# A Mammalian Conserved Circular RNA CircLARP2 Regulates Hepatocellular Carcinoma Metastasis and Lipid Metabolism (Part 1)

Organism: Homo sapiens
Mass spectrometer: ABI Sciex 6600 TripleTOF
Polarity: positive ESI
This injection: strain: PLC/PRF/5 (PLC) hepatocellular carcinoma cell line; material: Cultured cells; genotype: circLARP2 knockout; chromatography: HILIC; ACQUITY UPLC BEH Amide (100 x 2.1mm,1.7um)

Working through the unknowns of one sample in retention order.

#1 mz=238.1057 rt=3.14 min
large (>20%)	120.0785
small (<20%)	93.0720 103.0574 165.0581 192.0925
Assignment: Composition C12H16NO4+; not identified further. Class: Carboxylic acids and derivatives. A better scan would help confirm this.

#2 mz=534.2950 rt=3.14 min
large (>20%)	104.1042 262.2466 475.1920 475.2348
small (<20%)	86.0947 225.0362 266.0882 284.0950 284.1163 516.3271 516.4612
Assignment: Tentative composition C24H50KNO7P+. Much of the strong signal is not assigned to this ion. The spectrum may be mixed.

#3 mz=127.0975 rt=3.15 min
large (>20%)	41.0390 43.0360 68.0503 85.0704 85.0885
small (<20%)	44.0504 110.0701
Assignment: Ion C5H11N4+, likely [M+H]+ of C5H10N4; structure open. A better scan would help confirm this.
Peaks:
- m/z 110.0701 C5H8N3+ (NH3 lost)
- m/z 68.0503 C4H6N+ (CH5N3 lost)
- m/z 44.0504 C2H6N+ (C3H5N3 lost)
- m/z 41.0390 C3H5+ (C2H6N4 lost)
Structure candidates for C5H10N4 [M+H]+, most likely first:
- 2-(3-cyanopropyl)guanidine, N#CCCCN=C(N)N: 36%
- not listed: 64%
